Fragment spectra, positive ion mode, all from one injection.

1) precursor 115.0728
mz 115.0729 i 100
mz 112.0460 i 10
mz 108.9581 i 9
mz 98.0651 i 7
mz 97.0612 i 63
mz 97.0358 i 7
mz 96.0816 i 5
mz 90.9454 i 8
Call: Mass differences fit H2O to 97.0612. tR 1.6 min.

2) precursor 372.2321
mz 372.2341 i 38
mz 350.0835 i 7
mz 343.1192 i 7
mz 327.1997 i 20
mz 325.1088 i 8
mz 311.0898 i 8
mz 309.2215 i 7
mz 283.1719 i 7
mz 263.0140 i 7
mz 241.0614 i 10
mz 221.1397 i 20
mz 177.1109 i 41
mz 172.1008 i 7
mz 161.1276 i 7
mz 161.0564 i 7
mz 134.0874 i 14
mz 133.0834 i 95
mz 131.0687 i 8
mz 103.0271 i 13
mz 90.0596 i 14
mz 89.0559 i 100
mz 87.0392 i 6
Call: Best ion formula, uncertain: C16H35O9+. What was isolated is the M+1 isotope of that ion. tR 1.8 min.

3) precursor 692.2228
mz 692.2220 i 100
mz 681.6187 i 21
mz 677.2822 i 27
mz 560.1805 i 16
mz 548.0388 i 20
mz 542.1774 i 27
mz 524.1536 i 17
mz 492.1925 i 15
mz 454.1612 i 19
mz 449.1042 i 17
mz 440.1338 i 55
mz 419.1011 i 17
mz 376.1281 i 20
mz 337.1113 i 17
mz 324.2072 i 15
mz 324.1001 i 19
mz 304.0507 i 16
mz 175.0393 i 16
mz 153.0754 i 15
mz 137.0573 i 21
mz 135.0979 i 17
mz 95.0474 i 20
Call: Mass differences fit C5H8O4 to 560.1805. tR 2.4 min.

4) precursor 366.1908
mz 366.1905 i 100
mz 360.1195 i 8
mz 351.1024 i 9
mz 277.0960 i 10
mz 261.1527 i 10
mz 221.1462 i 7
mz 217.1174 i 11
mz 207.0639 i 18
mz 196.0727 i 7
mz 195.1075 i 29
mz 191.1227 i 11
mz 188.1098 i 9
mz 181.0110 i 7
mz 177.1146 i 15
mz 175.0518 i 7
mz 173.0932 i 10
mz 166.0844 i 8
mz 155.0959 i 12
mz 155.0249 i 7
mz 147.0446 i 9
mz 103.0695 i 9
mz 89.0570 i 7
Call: No confident match or formula. tR 3.1 min.

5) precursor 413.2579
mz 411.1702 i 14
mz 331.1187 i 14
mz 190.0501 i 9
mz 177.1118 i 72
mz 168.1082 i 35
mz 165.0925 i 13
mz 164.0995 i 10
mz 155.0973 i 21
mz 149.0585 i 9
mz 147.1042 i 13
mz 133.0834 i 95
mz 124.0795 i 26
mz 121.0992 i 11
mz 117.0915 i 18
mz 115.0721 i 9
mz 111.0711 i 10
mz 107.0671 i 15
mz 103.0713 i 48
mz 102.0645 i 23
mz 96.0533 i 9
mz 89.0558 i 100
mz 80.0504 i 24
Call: Fragments with one fitting formula: 102.0645 C3H8N3O+, 80.0504 C5H6N+. tR 3.4 min.

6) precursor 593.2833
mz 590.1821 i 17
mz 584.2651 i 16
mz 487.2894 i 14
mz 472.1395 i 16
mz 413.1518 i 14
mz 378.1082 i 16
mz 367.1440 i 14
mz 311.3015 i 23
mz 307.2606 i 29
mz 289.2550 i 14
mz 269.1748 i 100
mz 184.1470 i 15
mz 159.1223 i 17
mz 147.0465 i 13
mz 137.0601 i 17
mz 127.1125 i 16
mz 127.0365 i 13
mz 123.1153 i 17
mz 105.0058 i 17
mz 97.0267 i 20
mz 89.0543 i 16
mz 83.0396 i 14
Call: Mass differences fit C12H20O10 to 269.1748. Fragments with one fitting formula: 159.1223 C6H15N4O+, 127.1125 C8H15O+. tR 4.3 min.

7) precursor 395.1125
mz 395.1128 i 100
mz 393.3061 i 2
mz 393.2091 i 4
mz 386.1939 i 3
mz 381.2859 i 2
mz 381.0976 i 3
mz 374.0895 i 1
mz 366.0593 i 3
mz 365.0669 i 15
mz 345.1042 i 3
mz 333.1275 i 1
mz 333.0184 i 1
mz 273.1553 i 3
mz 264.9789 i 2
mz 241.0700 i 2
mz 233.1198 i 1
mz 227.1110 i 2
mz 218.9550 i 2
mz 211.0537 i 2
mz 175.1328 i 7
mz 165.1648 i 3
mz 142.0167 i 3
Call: Best ion formula, uncertain: C20H20NaO7+. This scan alone may not settle the call. tR 4.5 min.

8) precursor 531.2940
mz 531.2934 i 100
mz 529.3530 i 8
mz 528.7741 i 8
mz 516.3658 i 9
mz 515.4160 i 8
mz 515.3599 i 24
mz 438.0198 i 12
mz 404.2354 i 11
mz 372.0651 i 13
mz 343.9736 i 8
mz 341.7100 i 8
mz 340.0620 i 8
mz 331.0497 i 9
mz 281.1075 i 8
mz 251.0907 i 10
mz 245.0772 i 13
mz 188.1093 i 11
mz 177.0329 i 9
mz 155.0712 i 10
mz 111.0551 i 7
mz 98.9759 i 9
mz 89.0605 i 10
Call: Fragments with one fitting formula: 111.0551 C5H7N2O+, 89.0605 C4H9O2+. Commonly read as 89.0605 (polyethylene glycol unit), though other structures fit. tR 6.6 min.

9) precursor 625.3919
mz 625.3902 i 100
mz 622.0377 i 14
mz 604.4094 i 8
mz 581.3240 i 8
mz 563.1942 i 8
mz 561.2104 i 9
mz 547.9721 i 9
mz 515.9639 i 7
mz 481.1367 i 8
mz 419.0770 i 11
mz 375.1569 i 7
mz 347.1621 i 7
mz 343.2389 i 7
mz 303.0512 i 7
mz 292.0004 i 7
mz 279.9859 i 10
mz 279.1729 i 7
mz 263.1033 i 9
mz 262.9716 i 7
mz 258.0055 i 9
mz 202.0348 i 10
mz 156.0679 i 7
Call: Composition C32H58NaO10+; not identified further. Another ion of the same compound would help confirm this. tR 6.7 min.

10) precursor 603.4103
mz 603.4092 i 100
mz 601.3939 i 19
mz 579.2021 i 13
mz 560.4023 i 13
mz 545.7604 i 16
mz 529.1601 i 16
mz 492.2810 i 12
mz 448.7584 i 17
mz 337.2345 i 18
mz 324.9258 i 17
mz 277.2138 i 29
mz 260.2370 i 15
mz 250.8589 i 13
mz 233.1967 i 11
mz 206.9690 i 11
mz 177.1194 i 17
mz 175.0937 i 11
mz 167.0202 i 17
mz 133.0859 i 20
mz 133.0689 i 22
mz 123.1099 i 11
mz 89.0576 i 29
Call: Composition C32H59O10+; not identified further. This scan alone may not settle the call. Much of the strong signal is not assigned to this ion. tR 7.4 min.

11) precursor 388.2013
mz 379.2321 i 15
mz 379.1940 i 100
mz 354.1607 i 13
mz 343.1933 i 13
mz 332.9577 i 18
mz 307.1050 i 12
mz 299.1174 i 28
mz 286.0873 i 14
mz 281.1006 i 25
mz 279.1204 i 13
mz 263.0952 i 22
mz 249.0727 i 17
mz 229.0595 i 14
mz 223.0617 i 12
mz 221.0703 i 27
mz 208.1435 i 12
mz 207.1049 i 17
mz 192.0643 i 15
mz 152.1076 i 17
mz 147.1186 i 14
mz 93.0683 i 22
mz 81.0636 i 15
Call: Fragments with one fitting formula: 152.1076 C9H14NO+. tR 7.8 min.

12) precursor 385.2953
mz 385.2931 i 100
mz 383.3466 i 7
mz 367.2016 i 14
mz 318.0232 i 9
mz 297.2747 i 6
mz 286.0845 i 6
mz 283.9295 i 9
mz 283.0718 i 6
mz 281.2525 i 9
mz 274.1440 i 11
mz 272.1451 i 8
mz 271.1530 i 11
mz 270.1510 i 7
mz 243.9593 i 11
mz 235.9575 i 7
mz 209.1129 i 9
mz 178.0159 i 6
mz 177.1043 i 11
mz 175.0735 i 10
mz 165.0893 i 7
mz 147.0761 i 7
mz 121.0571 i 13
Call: Composition C20H42NaO5+; not identified further. Another ion of the same compound would help confirm this. tR 8.5 min.

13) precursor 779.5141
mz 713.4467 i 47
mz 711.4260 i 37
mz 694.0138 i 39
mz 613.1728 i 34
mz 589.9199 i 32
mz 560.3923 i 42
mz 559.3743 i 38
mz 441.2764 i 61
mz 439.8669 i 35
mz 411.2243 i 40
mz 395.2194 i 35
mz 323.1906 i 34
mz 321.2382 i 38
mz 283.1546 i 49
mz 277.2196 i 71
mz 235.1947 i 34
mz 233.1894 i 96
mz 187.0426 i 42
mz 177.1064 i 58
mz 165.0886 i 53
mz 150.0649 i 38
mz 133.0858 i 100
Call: Best ion formula, uncertain: C40H75O14+. tR 9.1 min.

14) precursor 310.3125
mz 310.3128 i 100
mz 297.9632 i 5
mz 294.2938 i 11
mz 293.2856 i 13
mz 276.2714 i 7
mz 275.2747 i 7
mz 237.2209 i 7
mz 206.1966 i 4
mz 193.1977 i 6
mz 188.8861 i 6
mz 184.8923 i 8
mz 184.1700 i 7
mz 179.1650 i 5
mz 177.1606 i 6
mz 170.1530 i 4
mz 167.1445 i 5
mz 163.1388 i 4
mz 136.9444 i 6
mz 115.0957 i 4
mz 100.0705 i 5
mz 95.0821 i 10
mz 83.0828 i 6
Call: Mass differences fit NH3 to 293.2856, H2O + NH3 to 275.2747. tR 10.4 min.

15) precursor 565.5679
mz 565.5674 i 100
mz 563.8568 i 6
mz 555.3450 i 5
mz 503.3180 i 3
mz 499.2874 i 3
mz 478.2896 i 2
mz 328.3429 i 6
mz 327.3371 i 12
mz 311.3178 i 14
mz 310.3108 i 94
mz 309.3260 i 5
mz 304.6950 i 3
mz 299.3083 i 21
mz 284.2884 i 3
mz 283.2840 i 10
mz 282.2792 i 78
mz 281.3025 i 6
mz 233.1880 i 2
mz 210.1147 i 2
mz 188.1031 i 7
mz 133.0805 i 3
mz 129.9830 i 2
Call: [M+H]+ of C36H72N2O2; probably N-[2-(hexadecanoylamino)ethyl]octadecanamide, CCCCCCCCCCCCCCCCCC(=O)NCCNC(=O)CCCCCCCCCCCCCCC or a near isomer. Estimated probability 0.70. tR 11.2 min.
Peak formulas, by exact mass: 565.5674 precursor | 327.3371 C20H43N2O+ | 310.3108 C20H40NO+ | 309.3260 C20H41N2+ | 282.2792 C18H36NO+
Candidates for C36H72N2O2 [M+H]+, with the chance of each: N-[2-(hexadecanoylamino)ethyl]octadecanamide, CCCCCCCCCCCCCCCCCC(=O)NCCNC(=O)CCCCCCCCCCCCCCC 0.70 | something else 0.30

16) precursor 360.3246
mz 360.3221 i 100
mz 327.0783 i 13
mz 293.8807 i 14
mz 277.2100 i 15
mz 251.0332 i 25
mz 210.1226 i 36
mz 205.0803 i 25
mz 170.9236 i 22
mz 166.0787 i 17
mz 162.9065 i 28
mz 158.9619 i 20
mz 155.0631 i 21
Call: Composition C22H43NNaO+; not identified further. Another ion of the same compound would help confirm this. Much of the strong signal is not assigned to this ion. tR 11.4 min.

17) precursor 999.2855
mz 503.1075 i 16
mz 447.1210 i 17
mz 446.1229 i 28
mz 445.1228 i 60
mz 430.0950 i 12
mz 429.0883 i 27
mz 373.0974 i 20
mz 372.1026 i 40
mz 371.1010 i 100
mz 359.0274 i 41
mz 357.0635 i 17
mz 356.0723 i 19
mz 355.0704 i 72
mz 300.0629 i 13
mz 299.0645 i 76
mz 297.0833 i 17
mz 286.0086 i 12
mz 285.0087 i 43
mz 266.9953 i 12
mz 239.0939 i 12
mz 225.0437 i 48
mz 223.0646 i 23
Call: Likely siloxane background ion. Estimated probability 0.95. tR 11.6 min.

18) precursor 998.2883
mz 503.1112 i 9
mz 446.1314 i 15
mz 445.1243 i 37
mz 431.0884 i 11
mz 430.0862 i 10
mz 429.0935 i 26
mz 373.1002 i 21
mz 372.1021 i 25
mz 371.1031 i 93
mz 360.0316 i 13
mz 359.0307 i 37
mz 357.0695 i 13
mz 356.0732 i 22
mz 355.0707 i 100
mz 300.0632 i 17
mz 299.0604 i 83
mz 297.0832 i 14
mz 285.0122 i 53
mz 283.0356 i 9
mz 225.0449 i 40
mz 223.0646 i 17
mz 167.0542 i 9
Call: Likely siloxane background ion. Estimated probability 0.95. tR 11.6 min.

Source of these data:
Species: Citrus sinensis
Acquired on: maXis 4G
Sample: material: leaf; extract: ethanol (100%)
Dataset: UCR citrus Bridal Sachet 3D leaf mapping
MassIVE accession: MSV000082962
